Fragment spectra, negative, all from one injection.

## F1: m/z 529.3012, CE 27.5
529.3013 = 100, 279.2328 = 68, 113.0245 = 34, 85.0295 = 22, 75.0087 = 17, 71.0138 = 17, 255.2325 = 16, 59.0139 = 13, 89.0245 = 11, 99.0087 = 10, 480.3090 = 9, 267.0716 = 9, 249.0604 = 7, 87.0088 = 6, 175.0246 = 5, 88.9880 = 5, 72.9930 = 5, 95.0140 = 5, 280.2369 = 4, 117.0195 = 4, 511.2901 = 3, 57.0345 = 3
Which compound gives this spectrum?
The ion is C27H45O10-.
Assigned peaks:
- 59.0139 = C2H3O2-
- 71.0138 = C3H3O2-
- 72.9930 = C2HO3-
- 75.0087 = C2H3O3-
- 85.0295 = C4H5O2-
- 87.0088 = C3H3O3-
- 88.9880 = C2HO4-
- 89.0245 = C3H5O3-
- 95.0140 = C5H3O2-
- 99.0087 = C4H3O3-
- 113.0245 = C5H5O3-
- 117.0195 = C4H5O4-
- 175.0246 = C6H7O6-
- 529.3013 = C27H45O10- (precursor)

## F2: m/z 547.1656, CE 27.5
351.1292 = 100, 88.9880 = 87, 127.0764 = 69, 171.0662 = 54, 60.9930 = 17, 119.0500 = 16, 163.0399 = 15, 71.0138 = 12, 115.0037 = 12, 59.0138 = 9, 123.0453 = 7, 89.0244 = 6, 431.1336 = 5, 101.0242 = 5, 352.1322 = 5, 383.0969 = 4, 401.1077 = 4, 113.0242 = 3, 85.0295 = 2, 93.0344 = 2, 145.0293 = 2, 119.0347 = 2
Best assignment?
By mass alone: 127.0764 C7H11O2-, 123.0453 C7H7O2-, 115.0037 C4H3O4-, 89.0244 C3H5O3-, 71.0138 C3H3O2-, 59.0138 C2H3O2-.

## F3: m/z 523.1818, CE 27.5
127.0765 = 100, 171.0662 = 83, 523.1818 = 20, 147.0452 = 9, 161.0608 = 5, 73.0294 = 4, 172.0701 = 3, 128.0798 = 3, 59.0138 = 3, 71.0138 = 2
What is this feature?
Tentatively CC(=O)OCC1OC(OC(CC(=O)O)(CC(C)C)C(=O)O)C(O)C(OC(=O)C=Cc2ccccc2)C1O or a related isomer (C25H32O12, [M-H]-).
Assigned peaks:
- 127.0765 = C7H11O2-
- 147.0452 = C9H7O2-
- 161.0608 = C10H9O2-
- 171.0662 = C8H11O4-
- 523.1818 = C25H31O12- (precursor)

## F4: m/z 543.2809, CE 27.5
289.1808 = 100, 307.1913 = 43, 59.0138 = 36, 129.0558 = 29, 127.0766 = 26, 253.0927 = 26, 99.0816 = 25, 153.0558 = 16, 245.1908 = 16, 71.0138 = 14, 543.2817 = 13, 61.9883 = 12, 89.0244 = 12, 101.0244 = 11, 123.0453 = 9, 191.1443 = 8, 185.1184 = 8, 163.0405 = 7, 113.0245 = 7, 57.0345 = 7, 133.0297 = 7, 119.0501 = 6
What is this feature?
The ion is C27H43O11-.

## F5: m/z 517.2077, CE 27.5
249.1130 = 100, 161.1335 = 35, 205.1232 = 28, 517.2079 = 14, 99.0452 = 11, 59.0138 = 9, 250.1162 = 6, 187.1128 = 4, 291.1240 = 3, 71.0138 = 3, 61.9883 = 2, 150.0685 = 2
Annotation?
Likely formula C27H34O10 ([M-H]-, ion C27H33O10-).

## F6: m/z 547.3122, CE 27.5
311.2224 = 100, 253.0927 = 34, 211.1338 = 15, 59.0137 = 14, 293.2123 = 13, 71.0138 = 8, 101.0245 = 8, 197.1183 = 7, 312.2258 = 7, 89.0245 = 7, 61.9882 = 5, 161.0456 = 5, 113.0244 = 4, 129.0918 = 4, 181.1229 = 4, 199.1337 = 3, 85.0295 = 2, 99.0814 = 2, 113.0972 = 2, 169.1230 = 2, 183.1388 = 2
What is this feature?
Likely formula C27H48O11 ([M-H]-, ion C27H47O11-).

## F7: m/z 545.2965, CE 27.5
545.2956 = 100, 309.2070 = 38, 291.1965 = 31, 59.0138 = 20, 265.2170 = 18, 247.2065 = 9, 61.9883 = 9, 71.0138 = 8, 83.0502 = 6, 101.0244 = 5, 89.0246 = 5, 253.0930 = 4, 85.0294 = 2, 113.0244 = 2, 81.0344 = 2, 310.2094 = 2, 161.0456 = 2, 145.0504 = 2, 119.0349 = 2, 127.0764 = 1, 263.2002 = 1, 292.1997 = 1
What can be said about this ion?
The ion is C27H45O11-.

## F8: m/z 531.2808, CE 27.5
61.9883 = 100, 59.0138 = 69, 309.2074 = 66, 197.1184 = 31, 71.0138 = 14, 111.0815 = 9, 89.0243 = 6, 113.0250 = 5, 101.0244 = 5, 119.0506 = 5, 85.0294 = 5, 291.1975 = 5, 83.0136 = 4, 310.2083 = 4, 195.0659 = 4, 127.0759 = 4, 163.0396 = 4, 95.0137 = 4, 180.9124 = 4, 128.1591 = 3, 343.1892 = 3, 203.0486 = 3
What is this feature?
The ion is C26H43O11-.
Assigned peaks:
- 59.0138 = C2H3O2-
- 71.0138 = C3H3O2-
- 83.0136 = C4H3O2-
- 85.0294 = C4H5O2-
- 89.0243 = C3H5O3-
- 101.0244 = C4H5O3-
- 111.0815 = C7H11O-
- 113.0250 = C5H5O3-
- 119.0506 = C8H7O-
- 197.1184 = C11H17O3-
- 291.1975 = C18H27O3-
- 309.2074 = C18H29O4-

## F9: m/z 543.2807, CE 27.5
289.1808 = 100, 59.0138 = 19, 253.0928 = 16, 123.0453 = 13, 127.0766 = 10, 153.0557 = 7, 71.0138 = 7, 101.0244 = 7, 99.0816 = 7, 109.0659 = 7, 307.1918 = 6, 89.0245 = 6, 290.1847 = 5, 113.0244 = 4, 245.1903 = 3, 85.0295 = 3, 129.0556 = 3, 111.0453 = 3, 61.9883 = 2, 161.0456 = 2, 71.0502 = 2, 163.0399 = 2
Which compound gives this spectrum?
Likely formula C27H44O11 ([M-H]-, ion C27H43O11-).

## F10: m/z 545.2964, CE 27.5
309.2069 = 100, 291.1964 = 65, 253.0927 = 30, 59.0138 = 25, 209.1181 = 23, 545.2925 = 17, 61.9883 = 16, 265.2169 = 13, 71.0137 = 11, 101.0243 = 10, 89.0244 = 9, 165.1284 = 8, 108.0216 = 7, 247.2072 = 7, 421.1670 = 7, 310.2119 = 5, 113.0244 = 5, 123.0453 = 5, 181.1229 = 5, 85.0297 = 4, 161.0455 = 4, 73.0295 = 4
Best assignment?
The ion is C27H45O11-.

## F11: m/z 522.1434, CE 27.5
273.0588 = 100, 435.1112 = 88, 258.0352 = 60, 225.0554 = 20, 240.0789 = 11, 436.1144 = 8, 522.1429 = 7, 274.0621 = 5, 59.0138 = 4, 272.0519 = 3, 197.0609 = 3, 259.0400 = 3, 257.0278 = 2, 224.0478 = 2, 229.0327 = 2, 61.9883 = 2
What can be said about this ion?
No confident match or formula.

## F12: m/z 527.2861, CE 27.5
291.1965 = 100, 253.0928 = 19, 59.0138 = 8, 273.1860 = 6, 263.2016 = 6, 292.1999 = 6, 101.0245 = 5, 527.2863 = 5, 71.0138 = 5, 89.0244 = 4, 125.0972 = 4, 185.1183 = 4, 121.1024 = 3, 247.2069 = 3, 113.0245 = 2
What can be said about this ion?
Likely formula C27H44O10 ([M-H]-, ion C27H43O10-).

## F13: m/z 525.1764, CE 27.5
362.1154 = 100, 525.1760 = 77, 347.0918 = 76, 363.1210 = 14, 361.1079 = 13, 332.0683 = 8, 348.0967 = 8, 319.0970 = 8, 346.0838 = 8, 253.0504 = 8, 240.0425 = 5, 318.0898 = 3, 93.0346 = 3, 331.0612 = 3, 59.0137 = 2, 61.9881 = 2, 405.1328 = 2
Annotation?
Likely formula C28H30O10 ([M-H]-, ion C28H29O10-).

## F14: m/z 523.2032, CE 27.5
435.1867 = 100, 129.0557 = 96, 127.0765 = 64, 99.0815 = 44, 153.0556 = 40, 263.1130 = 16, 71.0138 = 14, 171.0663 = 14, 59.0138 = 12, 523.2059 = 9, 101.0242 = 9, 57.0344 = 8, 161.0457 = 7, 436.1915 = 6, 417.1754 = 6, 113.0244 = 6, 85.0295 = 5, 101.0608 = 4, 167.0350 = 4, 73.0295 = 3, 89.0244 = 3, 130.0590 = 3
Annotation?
Likely formula C21H34O12 ([M+HCOO]-, ion C22H35O14-).
Assigned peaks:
- 57.0344 = C3H5O-
- 59.0138 = C2H3O2-
- 71.0138 = C3H3O2-
- 85.0295 = C4H5O2-
- 99.0815 = C6H11O-
- 101.0242 = C4H5O3-
- 101.0608 = C5H9O2-
- 113.0244 = C5H5O3-
- 127.0765 = C7H11O2-
- 129.0557 = C6H9O3-
- 153.0556 = C8H9O3-
- 161.0457 = C6H9O5-
- 171.0663 = C8H11O4-
- 523.2059 = C22H35O14- (precursor)

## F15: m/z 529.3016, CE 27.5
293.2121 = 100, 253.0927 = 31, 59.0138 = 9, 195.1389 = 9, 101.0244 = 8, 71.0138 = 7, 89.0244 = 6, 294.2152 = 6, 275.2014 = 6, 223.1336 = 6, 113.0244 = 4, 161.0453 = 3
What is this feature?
The ion is C27H45O10-.

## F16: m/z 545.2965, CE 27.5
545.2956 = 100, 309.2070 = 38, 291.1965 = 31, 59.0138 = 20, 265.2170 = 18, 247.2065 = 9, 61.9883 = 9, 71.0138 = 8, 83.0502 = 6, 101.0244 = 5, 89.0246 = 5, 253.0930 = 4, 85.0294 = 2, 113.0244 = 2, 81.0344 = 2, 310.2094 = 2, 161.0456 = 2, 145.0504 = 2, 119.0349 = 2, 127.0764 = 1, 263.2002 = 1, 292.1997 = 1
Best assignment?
The ion is C27H45O11-.

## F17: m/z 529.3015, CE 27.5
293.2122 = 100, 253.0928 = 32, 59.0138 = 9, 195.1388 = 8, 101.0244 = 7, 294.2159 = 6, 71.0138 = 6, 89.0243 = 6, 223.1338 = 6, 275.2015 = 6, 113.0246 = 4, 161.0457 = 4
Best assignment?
A weak lead: MGMG 18:3;O, C27H46O10, [M-H]-.
Assigned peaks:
- 59.0138 = C2H3O2-
- 71.0138 = C3H3O2-
- 89.0243 = C3H5O3-
- 101.0244 = C4H5O3-
- 195.1388 = C12H19O2-
- 223.1338 = C13H19O3-
- 253.0928 = C9H17O8-
- 293.2122 = C18H29O3-

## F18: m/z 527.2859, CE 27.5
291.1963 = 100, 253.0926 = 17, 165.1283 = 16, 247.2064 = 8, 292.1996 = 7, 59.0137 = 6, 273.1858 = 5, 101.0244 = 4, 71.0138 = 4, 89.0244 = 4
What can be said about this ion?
Likely formula C27H44O10 ([M-H]-, ion C27H43O10-).

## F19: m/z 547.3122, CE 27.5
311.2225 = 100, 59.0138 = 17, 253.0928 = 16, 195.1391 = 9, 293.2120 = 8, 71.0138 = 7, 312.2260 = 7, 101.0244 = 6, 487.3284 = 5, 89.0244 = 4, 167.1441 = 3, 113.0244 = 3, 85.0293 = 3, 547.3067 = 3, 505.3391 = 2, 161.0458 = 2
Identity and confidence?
Likely formula C27H48O11 ([M-H]-, ion C27H47O11-).

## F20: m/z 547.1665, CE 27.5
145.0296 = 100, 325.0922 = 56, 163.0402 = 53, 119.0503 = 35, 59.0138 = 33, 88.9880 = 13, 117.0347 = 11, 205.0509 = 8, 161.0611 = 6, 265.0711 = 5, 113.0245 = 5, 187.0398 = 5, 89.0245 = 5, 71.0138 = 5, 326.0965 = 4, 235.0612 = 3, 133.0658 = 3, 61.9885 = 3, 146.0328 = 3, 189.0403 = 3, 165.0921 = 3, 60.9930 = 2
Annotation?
Tentatively O=C(C=Cc1ccc(O)cc1)OCC1OC(O)C(OC2OC(CO)C(O)C(O)C2O)C(O)C1O or a related isomer (C21H28O13, [M+CH3COO]-).
Chance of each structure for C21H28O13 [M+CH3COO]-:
- 0.06 O=C(C=Cc1ccc(O)cc1)OCC1OC(OC2(CO)OC(CO)C(O)C2O)C(O)C(O)C1O
- 0.06 O=C(C=Cc1ccc(O)cc1)OCC1OC(O)C(OC2OC(CO)C(O)C(O)C2O)C(O)C1O
- 0.88 something else
Assigned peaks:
- 59.0138 = C2H3O2-
- 71.0138 = C3H3O2-
- 88.9880 = C2HO4-
- 89.0245 = C3H5O3-
- 113.0245 = C5H5O3-
- 117.0347 = C8H5O-
- 119.0503 = C8H7O-
- 145.0296 = C9H5O2-
- 161.0611 = C10H9O2-
- 163.0402 = C9H7O3-
- 187.0398 = C11H7O3-
- 205.0509 = C11H9O4-

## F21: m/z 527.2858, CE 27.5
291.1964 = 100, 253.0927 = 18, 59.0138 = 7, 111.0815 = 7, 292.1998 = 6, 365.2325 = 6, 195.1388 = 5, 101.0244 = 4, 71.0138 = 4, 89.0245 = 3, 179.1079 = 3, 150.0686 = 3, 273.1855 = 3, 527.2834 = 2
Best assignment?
Likely formula C27H44O10 ([M-H]-, ion C27H43O10-).

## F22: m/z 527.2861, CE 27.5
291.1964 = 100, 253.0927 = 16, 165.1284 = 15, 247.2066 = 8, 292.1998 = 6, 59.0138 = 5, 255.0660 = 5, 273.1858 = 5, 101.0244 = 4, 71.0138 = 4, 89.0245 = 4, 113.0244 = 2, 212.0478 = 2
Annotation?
Likely formula C27H44O10 ([M-H]-, ion C27H43O10-).

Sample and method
Study organism: Bletilla striata
Mass spectrometer: Q Exactive
Project: Reference metabolome of Bletilla striata, several tissues, redundant spectra removed
